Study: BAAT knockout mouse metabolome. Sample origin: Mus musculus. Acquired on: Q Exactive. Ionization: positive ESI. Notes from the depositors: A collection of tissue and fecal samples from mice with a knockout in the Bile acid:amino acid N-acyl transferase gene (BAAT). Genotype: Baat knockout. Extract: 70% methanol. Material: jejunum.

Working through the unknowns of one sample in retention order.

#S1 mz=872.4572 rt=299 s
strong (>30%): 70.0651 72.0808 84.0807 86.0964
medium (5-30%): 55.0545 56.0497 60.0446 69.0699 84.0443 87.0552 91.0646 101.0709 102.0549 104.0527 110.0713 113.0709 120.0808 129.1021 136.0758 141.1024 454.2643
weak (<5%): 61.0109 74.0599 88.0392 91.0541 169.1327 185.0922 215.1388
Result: Best ion formula, uncertain: C46H62N7O10+. This ion alone may not settle the call.

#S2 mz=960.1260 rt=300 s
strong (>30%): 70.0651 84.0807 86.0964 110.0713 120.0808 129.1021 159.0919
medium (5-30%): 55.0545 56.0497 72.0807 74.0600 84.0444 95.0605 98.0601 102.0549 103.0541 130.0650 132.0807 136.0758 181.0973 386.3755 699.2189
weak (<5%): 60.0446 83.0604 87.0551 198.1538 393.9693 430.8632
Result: Fragments with one fitting formula: 120.0808 C8H10N+, 110.0713 C5H8N3+, 86.0964 C5H12N+, 84.0807 C5H10N+, 70.0651 C4H8N+. Possible markers: 120.0808 (phenylalanine immonium), 110.0713 (histidine immonium), 86.0964 (leucine or isoleucine immonium). No confident formula. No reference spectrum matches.

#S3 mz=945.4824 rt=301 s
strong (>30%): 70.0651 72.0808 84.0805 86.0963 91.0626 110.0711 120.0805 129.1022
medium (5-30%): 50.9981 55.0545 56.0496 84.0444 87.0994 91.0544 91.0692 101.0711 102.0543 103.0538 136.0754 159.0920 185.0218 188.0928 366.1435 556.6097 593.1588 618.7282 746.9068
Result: Fragments with one fitting formula: 120.0805 C8H10N+, 86.0963 C5H12N+, 84.0805 C5H10N+, 72.0808 C4H10N+, 70.0651 C4H8N+. Possible markers: 120.0805 (phenylalanine immonium), 86.0963 (leucine or isoleucine immonium), 84.0805 (lysine or pipecolate immonium). No confident formula. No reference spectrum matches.

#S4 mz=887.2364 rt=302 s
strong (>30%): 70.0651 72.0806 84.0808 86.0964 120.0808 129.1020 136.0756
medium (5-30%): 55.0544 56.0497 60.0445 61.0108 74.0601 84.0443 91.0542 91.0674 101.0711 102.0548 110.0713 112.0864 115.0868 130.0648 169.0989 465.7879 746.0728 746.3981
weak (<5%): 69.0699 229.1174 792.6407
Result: Fragments with one fitting formula: 129.1020 C6H13N2O+, 86.0964 C5H12N+, 84.0808 C5H10N+, 72.0806 C4H10N+, 70.0651 C4H8N+. Possible markers: 86.0964 (leucine or isoleucine immonium), 84.0808 (lysine or pipecolate immonium), 70.0651 (proline immonium). No confident formula. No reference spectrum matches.

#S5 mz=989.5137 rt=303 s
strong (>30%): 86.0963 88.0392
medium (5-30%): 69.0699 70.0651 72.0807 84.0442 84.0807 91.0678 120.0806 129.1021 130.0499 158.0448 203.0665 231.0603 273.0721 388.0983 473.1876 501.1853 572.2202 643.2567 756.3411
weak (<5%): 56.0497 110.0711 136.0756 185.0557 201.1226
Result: Best ion formula, uncertain: C47H73N8O15+. This ion alone may not settle the call.

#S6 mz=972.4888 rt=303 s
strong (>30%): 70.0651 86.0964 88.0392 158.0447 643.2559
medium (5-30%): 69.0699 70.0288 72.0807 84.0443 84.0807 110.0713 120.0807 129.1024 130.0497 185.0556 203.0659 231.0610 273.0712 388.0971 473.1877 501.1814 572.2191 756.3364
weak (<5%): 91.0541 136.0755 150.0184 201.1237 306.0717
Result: Best ion formula, uncertain: C50H67N8O12+. The selected precursor is its M+1 isotope peak.

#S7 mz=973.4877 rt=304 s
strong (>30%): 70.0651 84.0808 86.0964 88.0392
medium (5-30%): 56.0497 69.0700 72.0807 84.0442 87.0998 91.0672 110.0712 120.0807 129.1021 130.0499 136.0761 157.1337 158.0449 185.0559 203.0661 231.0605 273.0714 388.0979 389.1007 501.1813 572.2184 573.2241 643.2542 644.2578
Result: Fragments with one fitting formula: 158.0449 C6H8NO4+, 88.0392 C3H6NO2+, 86.0964 C5H12N+, 84.0808 C5H10N+, 70.0651 C4H8N+. Possible markers: 86.0964 (leucine or isoleucine immonium), 84.0808 (lysine or pipecolate immonium), 70.0651 (proline immonium). No confident formula. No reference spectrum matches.

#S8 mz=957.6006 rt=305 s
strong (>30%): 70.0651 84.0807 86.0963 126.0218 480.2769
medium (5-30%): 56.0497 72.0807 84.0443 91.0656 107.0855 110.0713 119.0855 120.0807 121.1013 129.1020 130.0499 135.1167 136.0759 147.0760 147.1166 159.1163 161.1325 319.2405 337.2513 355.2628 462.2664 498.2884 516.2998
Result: Fragments with one fitting formula: 86.0963 C5H12N+, 84.0807 C5H10N+, 84.0443 C4H6NO+, 72.0807 C4H10N+, 70.0651 C4H8N+. Possible markers: 86.0963 (leucine or isoleucine immonium), 84.0807 (lysine or pipecolate immonium), 84.0443 (glutamate or glutamine fragment). No confident formula. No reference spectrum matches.
